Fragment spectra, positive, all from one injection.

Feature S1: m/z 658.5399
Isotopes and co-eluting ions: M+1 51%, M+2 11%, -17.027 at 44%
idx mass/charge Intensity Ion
1 81.0699 25 C6H9+
2 82.8790 15
3 91.9501 47
4 91.9552 23
5 95.0862 19 C7H11+
6 126.0098 18
7 145.0686 17
8 203.1804 25 C15H23+
9 337.2741 100 C21H37O3+
10 544.1196 20
11 628.2584 20
Interpretation: Ion formula probably C41H72NO5+. RT 10.7 min. Energy setting: 27.5.

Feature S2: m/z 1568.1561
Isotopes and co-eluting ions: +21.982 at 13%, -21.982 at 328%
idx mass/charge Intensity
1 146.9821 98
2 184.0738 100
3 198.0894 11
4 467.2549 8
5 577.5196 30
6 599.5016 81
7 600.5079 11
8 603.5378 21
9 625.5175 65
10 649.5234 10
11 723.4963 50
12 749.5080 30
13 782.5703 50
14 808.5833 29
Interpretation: Ion formula probably C88H165N2O16P2+. Another ion of the same compound would help confirm this. Much of the strong signal is not assigned to this ion. RT 10.7 min. Energy setting: 27.5.

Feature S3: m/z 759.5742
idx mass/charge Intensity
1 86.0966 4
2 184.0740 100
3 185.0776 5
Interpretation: [M+H]+ of PC 34:2, C42H80NO8P. What was isolated is the M+1 isotope of that ion. Confidence 0.91. RT 10.7 min. Energy setting: 27.5.

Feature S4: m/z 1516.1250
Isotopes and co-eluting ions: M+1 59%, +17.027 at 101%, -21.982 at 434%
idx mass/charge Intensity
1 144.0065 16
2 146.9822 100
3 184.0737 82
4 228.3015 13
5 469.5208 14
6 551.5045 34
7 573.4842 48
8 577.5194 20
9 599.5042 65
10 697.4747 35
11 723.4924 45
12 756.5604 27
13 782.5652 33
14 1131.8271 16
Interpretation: The ion is C84H161N2O16P2+. Another ion of the same compound would help confirm this. Much of the strong signal is not assigned to this ion. RT 10.7 min. Energy setting: 27.5.

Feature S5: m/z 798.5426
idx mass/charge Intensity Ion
1 86.0967 6 C5H12N+
2 91.9514 2
3 162.9562 4 C2H5KO4P+
4 184.0740 100
Interpretation: Likely formula C42H82NO8P ([M+K]+, ion C42H82KNO8P+). A better scan would help confirm this. Confidence 0.83. The spectrum may be mixed. RT 10.7 min. Energy setting: 27.5.

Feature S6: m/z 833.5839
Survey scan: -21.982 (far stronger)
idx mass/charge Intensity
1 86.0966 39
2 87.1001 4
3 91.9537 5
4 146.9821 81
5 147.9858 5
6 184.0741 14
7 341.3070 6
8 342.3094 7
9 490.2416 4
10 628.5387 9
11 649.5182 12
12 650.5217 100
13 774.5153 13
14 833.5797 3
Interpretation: Probably PC 38:4, C46H84NO8P, as [M+Na]+. What was isolated is the M+1 isotope of that ion. Confidence 0.88. RT 10.8 min. Energy setting: 27.5.

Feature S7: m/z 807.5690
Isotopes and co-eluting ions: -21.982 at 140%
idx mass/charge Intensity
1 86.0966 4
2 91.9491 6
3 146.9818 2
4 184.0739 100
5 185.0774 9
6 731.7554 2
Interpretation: Probably PC 38:6, C46H80NO8P, as [M+H]+. What was isolated is the M+1 isotope of that ion. Confidence 0.87. RT 10.8 min. Energy setting: 27.5.

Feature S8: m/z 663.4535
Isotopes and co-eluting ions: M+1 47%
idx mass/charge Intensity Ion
1 55.0292 5
2 57.0705 8 C4H9+
3 70.0960 5
4 91.9486 12
5 91.9543 14
6 177.0404 5
7 439.2045 26 C26H32O4P+
8 495.2680 90 C30H40O4P+
9 551.3305 100 C34H48O4P+
10 607.3928 53 C38H56O4P+ (C4H8 lost)
11 663.4576 17 C42H64O4P+ (precursor)
Interpretation: [M+H]+ of C42H63O4P; probably Tris(2,4-di-tert-butylphenyl)phosphate, CC(C)(C)c1ccc(OP(=O)(Oc2ccc(C(C)(C)C)cc2C(C)(C)C)Oc2ccc(C(C)(C)C)cc2C(C)(C)C)c(C(C)(C)C)c1 or a near isomer. Confidence 0.74. RT 10.8 min. Energy setting: 27.5.
Possible structures for C42H63O4P [M+H]+ (probability): Tris(2,4-di-tert-butylphenyl)phosphate, CC(C)(C)c1ccc(OP(=O)(Oc2ccc(C(C)(C)C)cc2C(C)(C)C)Oc2ccc(C(C)(C)C)cc2C(C)(C)C)c(C(C)(C)C)c1, p=39% | tris(3,5-ditert-butylphenyl) phosphate, CC(C)(C)c1cc(OP(=O)(Oc2cc(C(C)(C)C)cc(C(C)(C)C)c2)Oc2cc(C(C)(C)C)cc(C(C)(C)C)c2)cc(C(C)(C)C)c1, p=4% | not listed, p=57%

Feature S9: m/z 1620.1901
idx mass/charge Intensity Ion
1 125.0001 3
2 184.0736 100 C5H15NO4P+
3 810.6023 4
Interpretation: [2M+H]+ of PC 38:4, C46H84NO8P. Another ion of the same compound would help confirm this. Confidence 0.91. RT 10.8 min. Energy setting: 27.5.

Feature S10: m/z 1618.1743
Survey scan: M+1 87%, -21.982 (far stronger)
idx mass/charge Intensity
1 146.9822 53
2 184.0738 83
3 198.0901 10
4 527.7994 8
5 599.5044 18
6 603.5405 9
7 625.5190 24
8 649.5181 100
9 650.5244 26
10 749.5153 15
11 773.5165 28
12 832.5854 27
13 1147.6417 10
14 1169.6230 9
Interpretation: The ion is C90H168N2NaO16P2+. Another ion of the same compound would help confirm this. Much of the strong signal is not assigned to this ion. RT 10.8 min. Energy setting: 27.5.

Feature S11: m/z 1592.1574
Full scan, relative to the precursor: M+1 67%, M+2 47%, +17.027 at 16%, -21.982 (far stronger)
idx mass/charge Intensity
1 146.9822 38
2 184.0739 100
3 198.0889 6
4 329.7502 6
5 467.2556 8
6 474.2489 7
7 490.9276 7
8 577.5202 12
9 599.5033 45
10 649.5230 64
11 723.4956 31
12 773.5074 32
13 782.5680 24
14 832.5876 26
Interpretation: Ion formula probably C90H165N2O16P2+. Another ion of the same compound would help confirm this. Much of the strong signal is not assigned to this ion. RT 10.8 min. Energy setting: 27.5.

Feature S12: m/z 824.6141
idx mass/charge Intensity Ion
1 86.0967 5 C5H12N+
2 91.9515 20
3 184.0739 100 C5H15NO4P+
4 185.0771 5
5 186.0789 2
6 198.0898 8 C6H17NO4P+
Interpretation: Ion formula probably C47H87NO8P+. Confidence 0.89. RT 10.8 min. Energy setting: 27.5.

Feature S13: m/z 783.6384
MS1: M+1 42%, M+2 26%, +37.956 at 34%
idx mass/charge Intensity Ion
1 86.0966 4 C5H12N+
2 146.9821 3
3 184.0739 100 C5H15NO4P+
4 185.0776 3
Interpretation: Probably SM 40:3;O2, C45H87N2O6P, as [M+H]+. A better scan would help confirm this. Confidence 0.90. RT 10.9 min. Energy setting: 27.5.

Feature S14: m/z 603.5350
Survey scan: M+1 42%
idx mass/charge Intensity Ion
1 57.0704 69 C4H9+
2 67.0545 66 C5H7+
3 69.0701 34 C5H9+
4 71.0858 59 C5H11+
5 81.0702 96 C6H9+
6 83.0858 32 C6H11+
7 85.1015 43 C6H13+
8 91.9533 40
9 93.0705 16 C7H9+
10 95.0858 100 C7H11+
11 97.1013 27 C7H13+
12 109.1016 58 C8H13+
13 123.1174 42 C9H15+
14 603.5386 59 C39H71O4+ (precursor)
Interpretation: Ion formula probably C39H71O4+. RT 10.9 min. Energy setting: 27.5.

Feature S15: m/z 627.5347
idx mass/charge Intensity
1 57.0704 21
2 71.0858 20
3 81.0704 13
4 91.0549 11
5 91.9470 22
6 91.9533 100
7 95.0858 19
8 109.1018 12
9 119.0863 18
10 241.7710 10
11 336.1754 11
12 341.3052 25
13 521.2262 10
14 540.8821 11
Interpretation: Ion formula probably C41H71O4+. A better scan would help confirm this. Much of the strong signal is not assigned to this ion. RT 10.9 min. Energy setting: 27.5.

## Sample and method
Organism or sample type: Mus musculus
Mass spectrometer: Thermo Q Exactive Orbitrap
Study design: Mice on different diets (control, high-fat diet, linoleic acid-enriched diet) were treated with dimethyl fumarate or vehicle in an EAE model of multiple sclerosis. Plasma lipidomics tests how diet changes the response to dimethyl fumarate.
Material: blood plasma
Medium: high-fat diet
Treatment: vehicle
This injection: diet: HFD; chromatography: Reversed phase; Thermo Acclaim C30 (150 x 2.1mm,3um)
Data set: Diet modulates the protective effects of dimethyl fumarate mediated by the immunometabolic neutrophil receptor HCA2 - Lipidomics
